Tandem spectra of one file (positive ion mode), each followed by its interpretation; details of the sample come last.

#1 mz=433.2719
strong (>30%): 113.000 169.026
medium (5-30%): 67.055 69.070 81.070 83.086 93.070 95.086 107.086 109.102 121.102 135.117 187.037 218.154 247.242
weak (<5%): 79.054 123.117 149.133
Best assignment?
Likely formula C22H41O6P ([M+H]+, ion C22H42O6P+). Elutes at 5.6 min.
Chance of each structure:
- CCCCCCCCC=CCCCCCCCC(=O)OCC1COP(=O)(OC)O1 as [M+H]+ 0.26
- CCCCCC=CCC=CCCCCCCC=COCC(O)COP(=O)(O)OC as [M+H]+ (in silico) 0.09
- CCCCCCCCC=CCCCCCCCC(=O)OCC(O)COP(=O)(O)OC as [M+H-H2O]+ 0.03
- other 0.62
Fragment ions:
- 67.055: C5H7+
- 69.070: C5H9+
- 79.054: C6H7+
- 81.070: C6H9+
- 83.086: C6H11+
- 93.070: C7H9+
- 95.086: C7H11+
- 107.086: C8H11+
- 109.102: C8H13+
- 113.000: CH6O4P+
- 121.102: C9H13+
- 123.117: C9H15+
- 135.117: C10H15+
- 149.133: C11H17+
- 169.026: C4H10O5P+
- 187.037: C4H12O6P+
- 247.242: C18H31+

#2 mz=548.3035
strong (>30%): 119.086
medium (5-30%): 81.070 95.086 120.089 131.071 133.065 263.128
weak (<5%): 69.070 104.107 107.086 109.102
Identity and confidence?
Fragments with one fitting formula: 131.071 C6H11O3+, 119.086 C9H11+, 95.086 C7H11+, 81.070 C6H9+. Elutes at 5.6 min.

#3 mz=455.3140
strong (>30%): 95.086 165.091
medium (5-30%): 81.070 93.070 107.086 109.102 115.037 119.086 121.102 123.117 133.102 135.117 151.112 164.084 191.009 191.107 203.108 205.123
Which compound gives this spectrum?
[M+H]+ of C29H42O4; a weak lead is 13'-carboxy-alpha-tocotrienol, CC(=CCCC(C)=CCCC1(C)CCc2c(C)c(O)c(C)c(C)c2O1)CCC=C(C)C(=O)O or something close to it. Class: Prenol lipids. Elutes at 5.6 min.
Chance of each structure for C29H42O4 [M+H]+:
- 13'-carboxy-alpha-tocotrienol, CC(=CCCC(C)=CCCC1(C)CCc2c(C)c(O)c(C)c(C)c2O1)CCC=C(C)C(=O)O 0.36
- CC(=CCCC1(C)CCc2cc(O)c(C)c(C)c2O1)CCC=C(C)CC(C)C=C(C)C(=O)O 0.07
- other 0.57
Fragment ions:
- 81.070: C6H9+
- 93.070: C7H9+
- 95.086: C7H11+
- 107.086: C8H11+
- 109.102: C8H13+
- 119.086: C9H11+
- 121.102: C9H13+
- 123.117: C9H15+
- 133.102: C10H13+
- 135.117: C10H15+
- 151.112: C10H15O+
- 164.084: C10H12O2+•
- 165.091: C10H13O2+
- 191.107: C12H15O2+
- 203.108: C13H15O2+
- 205.123: C13H17O2+

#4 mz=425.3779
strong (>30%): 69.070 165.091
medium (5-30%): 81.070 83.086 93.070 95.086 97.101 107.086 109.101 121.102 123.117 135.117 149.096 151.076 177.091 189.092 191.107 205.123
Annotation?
Ion formula probably C30H49O+. Some main peaks are unassigned, so the spectrum may be mixed. Elutes at 5.7 min.

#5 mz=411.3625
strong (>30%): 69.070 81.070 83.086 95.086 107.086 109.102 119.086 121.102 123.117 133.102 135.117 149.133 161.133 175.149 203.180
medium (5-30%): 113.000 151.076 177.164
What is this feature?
Fragments with one fitting formula: 161.133 C12H17+, 151.076 C9H11O2+, 149.133 C11H17+, 135.117 C10H15+, 133.102 C10H13+, 123.117 C9H15+, 121.102 C9H13+, 119.086 C9H11+, 109.102 C8H13+, 107.086 C8H11+, 95.086 C7H11+, 83.086 C6H11+, 81.070 C6H9+, 69.070 C5H9+. Elutes at 5.8 min.

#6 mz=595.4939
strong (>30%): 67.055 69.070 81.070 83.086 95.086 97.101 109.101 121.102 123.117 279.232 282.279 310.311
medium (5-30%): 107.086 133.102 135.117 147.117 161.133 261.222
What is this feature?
Ion formula probably C36H67O6+. Elutes at 5.8 min.
Fragment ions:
- 67.055: C5H7+
- 69.070: C5H9+
- 81.070: C6H9+
- 83.086: C6H11+
- 95.086: C7H11+
- 97.101: C7H13+
- 107.086: C8H11+
- 109.101: C8H13+
- 121.102: C9H13+
- 123.117: C9H15+
- 133.102: C10H13+
- 135.117: C10H15+
- 147.117: C11H15+
- 161.133: C12H17+
- 261.222: C18H29O+
- 279.232: C18H31O2+

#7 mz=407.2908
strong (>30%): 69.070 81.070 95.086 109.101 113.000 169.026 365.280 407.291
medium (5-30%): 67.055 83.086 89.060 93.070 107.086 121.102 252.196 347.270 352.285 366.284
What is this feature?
Losses from the precursor: C2H2O to 365.280, C2H4O2 to 347.270. Fragments with one fitting formula: 121.102 C9H13+, 109.101 C8H13+, 107.086 C8H11+, 95.086 C7H11+, 93.070 C7H9+, 89.060 C4H9O2+, 83.086 C6H11+, 81.070 C6H9+, 69.070 C5H9+, 67.055 C5H7+. Elutes at 5.9 min.

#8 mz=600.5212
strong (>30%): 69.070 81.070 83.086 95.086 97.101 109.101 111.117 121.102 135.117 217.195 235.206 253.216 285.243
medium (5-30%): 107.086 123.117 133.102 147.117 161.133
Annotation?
Likely formula C35H66O6 ([M+NH4]+, ion C35H70NO6+). Elutes at 6.0 min.
Fragment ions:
- 69.070: C5H9+
- 81.070: C6H9+
- 83.086: C6H11+
- 95.086: C7H11+
- 97.101: C7H13+
- 107.086: C8H11+
- 109.101: C8H13+
- 111.117: C8H15+
- 121.102: C9H13+
- 123.117: C9H15+
- 133.102: C10H13+
- 135.117: C10H15+
- 147.117: C11H15+
- 161.133: C12H17+
- 217.195: C16H25+
- 235.206: C16H27O+
- 253.216: C16H29O2+
- 285.243: C17H33O3+

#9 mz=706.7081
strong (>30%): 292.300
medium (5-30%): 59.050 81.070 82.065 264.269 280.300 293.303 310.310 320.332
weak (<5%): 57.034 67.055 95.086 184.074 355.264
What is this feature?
Likely the lipid Cer 46:1;O2 (C46H91NO3, [M+H]+). Elutes at 6.0 min.
Fragment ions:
- 57.034: C3H5O+
- 59.050: C3H7O+
- 67.055: C5H7+
- 81.070: C6H9+
- 82.065: C5H8N+
- 95.086: C7H11+
- 264.269: C18H34N+
- 280.300: C19H38N+
- 292.300: C20H38N+
- 310.310: C20H40NO+
- 320.332: C22H42N+

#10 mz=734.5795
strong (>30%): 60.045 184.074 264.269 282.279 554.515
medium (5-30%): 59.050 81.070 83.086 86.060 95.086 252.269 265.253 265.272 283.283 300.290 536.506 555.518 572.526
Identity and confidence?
Losses from the precursor: C6H10O5 to 572.526. Tentative formulas, best first: C40H80NO10+ 0.56. If C40H80NO10+: fragment formulas: 572.526 C34H70NO5+, 554.515 C34H68NO4+, 536.506 C34H66NO3+, 300.290 C18H38NO2+, 282.279 C18H36NO+, 265.253 C18H33O+, 264.269 C18H34N+, 252.269 C17H34N+, 95.086 C7H11+, 86.060 C4H8NO+, 83.086 C6H11+, 81.070 C6H9+, 60.045 C2H6NO+, 59.050 C3H7O+. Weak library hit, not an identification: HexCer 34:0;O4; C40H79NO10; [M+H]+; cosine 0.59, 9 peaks. Elutes at 6.3 min.

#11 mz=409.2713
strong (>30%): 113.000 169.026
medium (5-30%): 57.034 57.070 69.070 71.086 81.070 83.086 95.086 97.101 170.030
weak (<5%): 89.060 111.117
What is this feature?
Likely formula C20H41O6P ([M+H]+, ion C20H42O6P+). Elutes at 6.9 min.
Chance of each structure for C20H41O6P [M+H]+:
- CCCCCCCCCCCCCCCC1OCC(COP(=O)(O)OC)O1 (in silico) 0.19
- other 0.81
Fragment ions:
- 57.034: C3H5O+
- 57.070: C4H9+
- 69.070: C5H9+
- 71.086: C5H11+
- 81.070: C6H9+
- 83.086: C6H11+
- 89.060: C4H9O2+
- 95.086: C7H11+
- 97.101: C7H13+
- 111.117: C8H15+
- 113.000: CH6O4P+
- 169.026: C4H10O5P+

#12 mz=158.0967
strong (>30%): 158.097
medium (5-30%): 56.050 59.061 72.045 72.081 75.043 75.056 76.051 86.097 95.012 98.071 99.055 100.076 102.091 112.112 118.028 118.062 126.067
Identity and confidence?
No confident match or formula. Elutes at 7.3 min.

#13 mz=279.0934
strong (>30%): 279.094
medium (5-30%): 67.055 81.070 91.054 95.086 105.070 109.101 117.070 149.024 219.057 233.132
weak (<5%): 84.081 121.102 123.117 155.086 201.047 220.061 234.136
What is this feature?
Fragments with one fitting formula: 91.054 C7H7+, 67.055 C5H7+. Elutes at 7.5 min.

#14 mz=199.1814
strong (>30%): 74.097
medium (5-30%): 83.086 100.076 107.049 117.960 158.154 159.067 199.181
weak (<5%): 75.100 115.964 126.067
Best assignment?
Likely formula C11H22N2O ([M+H]+, ion C11H23N2O+). Elutes at 7.6 min.
Chance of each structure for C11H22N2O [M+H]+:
- 3-cyclohexyl-1,1-diethylurea, CCN(CC)C(=O)NC1CCCCC1 0.36
- 1,1-diethyl-3-(1-methylcyclopentyl)urea, CCN(CC)C(=O)NC1(C)CCCC1 0.04
- other 0.60
Fragment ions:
- 74.097: C4H12N+
- 83.086: C6H11+
- 100.076: C5H10NO+
- 107.049: C7H7O+
- 158.154: C9H20NO+
- 199.181: C11H23N2O+ (precursor)

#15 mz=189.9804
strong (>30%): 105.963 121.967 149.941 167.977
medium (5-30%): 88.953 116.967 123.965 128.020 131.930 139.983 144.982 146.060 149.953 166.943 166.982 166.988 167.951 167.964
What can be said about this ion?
Reads as inorganic or metal-containing ion. Elutes at 8.1 min.

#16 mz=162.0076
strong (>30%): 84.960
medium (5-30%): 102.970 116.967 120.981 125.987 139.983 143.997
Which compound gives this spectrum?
Reads as inorganic or metal-containing ion. Elutes at 8.2 min.

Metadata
Species: Mus musculus
Acquired on: Q-Exactive
Preparation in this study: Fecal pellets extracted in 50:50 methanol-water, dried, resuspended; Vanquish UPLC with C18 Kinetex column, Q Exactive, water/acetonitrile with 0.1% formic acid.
Sample: material: feces
Dataset: assorted dataset
